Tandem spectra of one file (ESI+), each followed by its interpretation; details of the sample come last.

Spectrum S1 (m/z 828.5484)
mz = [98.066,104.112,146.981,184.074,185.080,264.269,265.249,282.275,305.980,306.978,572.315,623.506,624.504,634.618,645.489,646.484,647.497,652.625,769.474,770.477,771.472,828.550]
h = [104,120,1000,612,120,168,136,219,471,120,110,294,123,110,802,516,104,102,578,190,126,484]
label = ["","","C2H5NaO4P+","","","C18H34N+","C16H34NaO+","","","","","","","","","","","","C43H71NaO8P+","","","C46H80NNaO8P+ precursor"]
Annotation?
Likely formula C46H80NO8P ([M+Na]+, ion C46H80NNaO8P+). Confidence 0.76. Retention time: 328 s.

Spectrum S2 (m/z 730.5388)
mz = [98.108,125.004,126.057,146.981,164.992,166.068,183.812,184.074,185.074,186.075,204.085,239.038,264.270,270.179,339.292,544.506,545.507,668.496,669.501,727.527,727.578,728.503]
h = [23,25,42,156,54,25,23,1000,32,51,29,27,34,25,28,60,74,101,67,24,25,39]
label = ["","","","","","","","C5H15NO4P+","","C8H12NO4+","","","","","","","C33H70O3P+","C38H71NO6P+","","","",""]
Identity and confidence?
Probably PC 32:2, C40H76NO8P, as [M+H]+. Confidence 0.84. Retention time: 321 s.

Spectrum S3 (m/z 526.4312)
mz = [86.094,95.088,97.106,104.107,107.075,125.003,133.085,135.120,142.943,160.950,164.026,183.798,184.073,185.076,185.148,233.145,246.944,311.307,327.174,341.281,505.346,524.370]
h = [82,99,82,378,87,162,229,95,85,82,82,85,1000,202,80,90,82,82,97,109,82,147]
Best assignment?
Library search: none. Formula: undetermined. By mass alone: 104.107 C5H14NO+. Retention time: 295 s.

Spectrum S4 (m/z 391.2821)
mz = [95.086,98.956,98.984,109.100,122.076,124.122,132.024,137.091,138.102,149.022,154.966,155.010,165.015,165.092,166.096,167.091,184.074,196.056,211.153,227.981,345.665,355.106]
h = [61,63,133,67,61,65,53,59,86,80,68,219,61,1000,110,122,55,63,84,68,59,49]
label = ["C7H11+","","","C8H13+","","","","","","","","","","C10H13O2+","","","","","","","",""]
Which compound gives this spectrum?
Tentative composition C24H39O4+. Confidence 0.52. Retention time: 278 s.
Structure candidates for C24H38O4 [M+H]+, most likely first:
- 9'-Carboxy-alpha-chromanol, Cc1c(C)c2c(c(C)c1O)CCC(C)(CCCC(C)CCCC(C)C(=O)O)O2, p=0.48
- not listed, p=0.52

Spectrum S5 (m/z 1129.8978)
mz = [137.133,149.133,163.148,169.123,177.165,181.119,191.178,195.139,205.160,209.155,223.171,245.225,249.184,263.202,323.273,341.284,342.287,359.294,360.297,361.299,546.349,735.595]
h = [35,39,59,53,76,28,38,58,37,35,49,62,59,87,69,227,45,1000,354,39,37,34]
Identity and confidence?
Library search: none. Formula: undetermined. By mass alone: 169.123 C10H17O2+, 163.148 C12H19+. Retention time: 255 s.

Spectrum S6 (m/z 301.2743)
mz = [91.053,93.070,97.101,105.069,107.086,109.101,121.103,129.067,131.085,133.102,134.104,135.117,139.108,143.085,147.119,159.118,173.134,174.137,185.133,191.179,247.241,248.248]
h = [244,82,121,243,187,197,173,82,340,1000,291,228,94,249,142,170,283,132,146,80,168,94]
label = ["C7H7+","C7H9+","C7H13+","C8H9+","C8H11+","C8H13+","","","","C10H13+","","C10H15+","","","","","","","","","C18H31+",""]
Annotation?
Tentative composition C18H37O3+. Confidence 0.66. Retention time: 268 s.
Structure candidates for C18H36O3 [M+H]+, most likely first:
- 7-hydroxyoctadecanoic acid, CCCCCCCCCCCC(O)CCCCCC(=O)O, p=0.07
- methyl 12-hydroxyheptadecanoate, CCCCCC(O)CCCCCCCCCCC(=O)OC, p=0.06
- methyl (11S)-11-hydroxyheptadecanoate, CCCCCCC(O)CCCCCCCCCC(=O)OC, p=0.05
- 10(S)-Hydroxyoctadecanoic acid, CCCCCCCCC(O)CCCCCCCCC(=O)O, p=0.04
- not listed, p=0.78

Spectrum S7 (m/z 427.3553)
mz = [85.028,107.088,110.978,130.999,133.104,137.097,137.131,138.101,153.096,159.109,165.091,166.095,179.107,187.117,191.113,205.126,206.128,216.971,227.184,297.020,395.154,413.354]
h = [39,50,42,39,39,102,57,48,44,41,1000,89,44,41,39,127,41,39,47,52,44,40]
label = ["","","","","","C9H13O+","","","","","C10H13O2+","","C11H15O2+","","","","","","","","",""]
What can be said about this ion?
Likely formula C29H46O2 ([M+H]+, ion C29H47O2+). Likely class: Prenol lipids. Confidence 0.81. Retention time: 276 s.

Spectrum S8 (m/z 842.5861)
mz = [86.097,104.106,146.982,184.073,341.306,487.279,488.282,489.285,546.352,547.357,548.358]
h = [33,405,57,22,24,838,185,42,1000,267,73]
label = ["","C5H14NO+","","","","","","","","",""]
Which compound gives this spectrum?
Tentative composition C46H85NO10P+. This scan alone may not settle the call. Confidence 0.78. Retention time: 263 s.

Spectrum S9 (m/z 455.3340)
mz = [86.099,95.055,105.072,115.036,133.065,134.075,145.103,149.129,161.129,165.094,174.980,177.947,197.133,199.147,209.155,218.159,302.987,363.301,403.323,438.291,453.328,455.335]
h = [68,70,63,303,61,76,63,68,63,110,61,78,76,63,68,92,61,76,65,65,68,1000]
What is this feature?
Tentative composition C24H48NaO6+. This scan alone may not settle the call. Retention time: 270 s.

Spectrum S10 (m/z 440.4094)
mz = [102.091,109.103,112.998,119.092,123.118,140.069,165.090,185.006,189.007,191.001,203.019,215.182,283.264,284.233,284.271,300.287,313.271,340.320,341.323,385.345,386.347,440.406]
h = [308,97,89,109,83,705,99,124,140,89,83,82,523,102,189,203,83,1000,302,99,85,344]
label = ["C5H12NO+","","","","C9H15+","C7H10NO2+","C10H13O2+","","","","","","C18H35O2+","","","","C19H37O3+","C21H42NO2+","","","","C27H54NO3+ precursor"]
What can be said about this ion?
Tentative composition C27H54NO3+. Confidence 0.52. Retention time: 266 s.

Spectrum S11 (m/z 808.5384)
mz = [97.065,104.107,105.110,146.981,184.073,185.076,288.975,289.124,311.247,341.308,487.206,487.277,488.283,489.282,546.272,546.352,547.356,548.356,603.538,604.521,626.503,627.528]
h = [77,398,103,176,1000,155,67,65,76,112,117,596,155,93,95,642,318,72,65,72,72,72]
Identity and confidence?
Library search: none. Formula: undetermined. By mass alone: 104.107 C5H14NO+. Retention time: 263 s.

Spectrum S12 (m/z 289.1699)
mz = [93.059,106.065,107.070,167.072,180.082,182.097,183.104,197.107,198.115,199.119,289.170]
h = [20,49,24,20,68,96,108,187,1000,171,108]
label = ["","C7H8N+","","","C13H10N+","C13H12N+","","C13H13N2+","","","C20H21N2+ precursor"]
Best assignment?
Tentatively DTPD, Cc1ccccc1Nc1ccc(Nc2ccccc2C)cc1 (C20H20N2, [M+H]+). Confidence 0.68. Retention time: 272 s.
Structure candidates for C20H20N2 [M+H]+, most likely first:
- DTPD, Cc1ccccc1Nc1ccc(Nc2ccccc2C)cc1, p=0.68
- 1-N,4-N-bis(4-methylphenyl)benzene-1,4-diamine, Cc1ccc(Nc2ccc(Nc3ccc(C)cc3)cc2)cc1, p=0.08
- 1-N,4-N-bis(3-methylphenyl)benzene-1,4-diamine, Cc1cccc(Nc2ccc(Nc3cccc(C)c3)cc2)c1, p=0.03
- not listed, p=0.21

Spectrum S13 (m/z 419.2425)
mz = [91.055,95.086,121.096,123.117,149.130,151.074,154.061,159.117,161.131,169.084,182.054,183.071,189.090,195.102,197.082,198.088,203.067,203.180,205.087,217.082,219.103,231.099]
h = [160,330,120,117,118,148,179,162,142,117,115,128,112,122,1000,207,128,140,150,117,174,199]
label = ["C7H7+","C7H11+","","C9H15+","","C9H11O2+","","C12H15+","C12H17+","","","","C12H13O2+","C11H15O3+","C10H13O4+","","","C15H23+","C12H13O3+","","C13H15O3+",""]
Which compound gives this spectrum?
Tentative composition C24H35O6+. Confidence 0.59. Retention time: 246 s.

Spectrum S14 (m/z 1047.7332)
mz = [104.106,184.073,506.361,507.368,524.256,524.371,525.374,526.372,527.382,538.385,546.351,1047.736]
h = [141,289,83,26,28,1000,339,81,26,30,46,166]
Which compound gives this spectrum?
The ion is C52H109N2O14P2+. Much of the strong signal is not assigned to this ion. Retention time: 260 s.

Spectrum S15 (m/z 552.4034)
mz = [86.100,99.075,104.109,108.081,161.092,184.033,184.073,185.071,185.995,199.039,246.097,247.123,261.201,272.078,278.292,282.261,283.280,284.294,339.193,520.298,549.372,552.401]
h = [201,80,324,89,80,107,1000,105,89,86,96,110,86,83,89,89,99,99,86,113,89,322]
label = ["","","","C7H10N+","","","C5H15NO4P+","","","","","","","","","","","C18H38NO+","C15H32O6P+","","","C28H59NO7P+ precursor"]
What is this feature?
Likely formula C28H58NO7P ([M+H]+, ion C28H59NO7P+). Confidence 0.87. Retention time: 317 s.

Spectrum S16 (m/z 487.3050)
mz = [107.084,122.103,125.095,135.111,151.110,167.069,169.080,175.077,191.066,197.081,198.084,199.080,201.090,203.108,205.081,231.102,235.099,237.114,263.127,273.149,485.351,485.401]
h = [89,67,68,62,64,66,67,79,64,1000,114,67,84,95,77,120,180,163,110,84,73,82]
label = ["","","C8H13O+","","","C9H11O3+","","","","C10H13O4+","","","C13H13O2+","C13H15O2+","","C14H15O3+","","C13H17O4+","C15H19O4+","C17H21O3+","",""]
Best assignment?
Tentative composition C29H43O6+. Confidence 0.86. Retention time: 324 s.

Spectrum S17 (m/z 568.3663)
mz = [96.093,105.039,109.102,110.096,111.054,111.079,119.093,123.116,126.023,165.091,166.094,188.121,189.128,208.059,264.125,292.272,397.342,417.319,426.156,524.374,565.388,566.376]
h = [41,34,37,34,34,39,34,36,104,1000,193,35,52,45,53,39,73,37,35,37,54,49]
label = ["","","","","","","","","C2H8NO3S+","C10H13O2+","","","C13H17O+","C10H10NO4+","","","","","","","",""]
Annotation?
Tentative composition C31H54NO6S+. Confidence 0.62. Retention time: 264 s.

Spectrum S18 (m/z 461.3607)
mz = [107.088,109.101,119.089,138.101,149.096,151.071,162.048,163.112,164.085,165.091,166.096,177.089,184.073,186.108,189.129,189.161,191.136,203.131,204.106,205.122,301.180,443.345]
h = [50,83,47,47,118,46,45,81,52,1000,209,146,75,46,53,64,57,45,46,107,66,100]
label = ["","C8H13+","","","C10H13O+","","","C11H15O+","","C10H13O2+","","","","","C13H17O+","","","","","C13H17O2+","",""]
Annotation?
Likely formula C29H48O4 ([M+H]+, ion C29H49O4+). Confidence 0.79. Retention time: 276 s.
Structure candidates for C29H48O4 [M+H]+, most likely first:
- 13'-carboxy-alpha-tocopherol, Cc1c(C)c2c(c(C)c1O)CCC(C)(CCCC(C)CCCC(C)CCCC(C)C(=O)O)O2, p=0.40
- not listed, p=0.60

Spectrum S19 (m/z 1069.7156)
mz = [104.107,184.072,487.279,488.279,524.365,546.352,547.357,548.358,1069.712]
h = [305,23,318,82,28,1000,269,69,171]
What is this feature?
The ion is C52H108N2NaO14P2+. Much of the strong signal is not assigned to this ion. Retention time: 263 s.

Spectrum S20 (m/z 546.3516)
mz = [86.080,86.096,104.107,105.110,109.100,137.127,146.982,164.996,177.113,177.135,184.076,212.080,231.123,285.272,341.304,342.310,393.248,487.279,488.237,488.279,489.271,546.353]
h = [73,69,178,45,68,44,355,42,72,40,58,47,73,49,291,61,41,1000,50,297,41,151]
label = ["","C5H12N+","C5H14NO+","","C8H13+","","C2H5NaO4P+","","","","C12H10NO+","","","","C21H41O3+","","","C23H45NaO7P+","","","","C26H54NNaO7P+ precursor"]
Which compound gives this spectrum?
A weak lead: LPC 18:0, C26H54NO7P, [M+Na]+. Confidence 0.51. Retention time: 255 s.

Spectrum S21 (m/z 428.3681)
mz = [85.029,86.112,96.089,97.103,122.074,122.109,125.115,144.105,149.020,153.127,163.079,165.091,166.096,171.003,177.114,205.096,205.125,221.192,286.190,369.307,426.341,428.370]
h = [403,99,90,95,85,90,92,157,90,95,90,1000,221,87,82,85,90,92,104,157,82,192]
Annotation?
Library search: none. Formula: undetermined. By mass alone: 97.103 C7H13+, 85.029 C4H5O2+. Retention time: 279 s.

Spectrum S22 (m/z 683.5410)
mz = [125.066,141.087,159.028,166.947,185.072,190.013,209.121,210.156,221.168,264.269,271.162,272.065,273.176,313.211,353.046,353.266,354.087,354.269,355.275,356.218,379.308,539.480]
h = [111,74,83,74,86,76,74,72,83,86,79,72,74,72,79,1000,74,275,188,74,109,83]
label = ["","","C6H7O5+","","","","","","","","","","","","","","","","","","C20H43O6+",""]
Best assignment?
The ion is C38H76NaO8+. This scan alone may not settle the call. Confidence 0.92. Retention time: 327 s.

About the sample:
Source: Mus musculus
Mass spectrometer: impact
Genotype: ApoE knockout
Material: feces
Dataset: ApoE-Knockout Mice Hypoxia Antibiotics
Tags: Fecal, Mouse, Hypoxia
MassIVE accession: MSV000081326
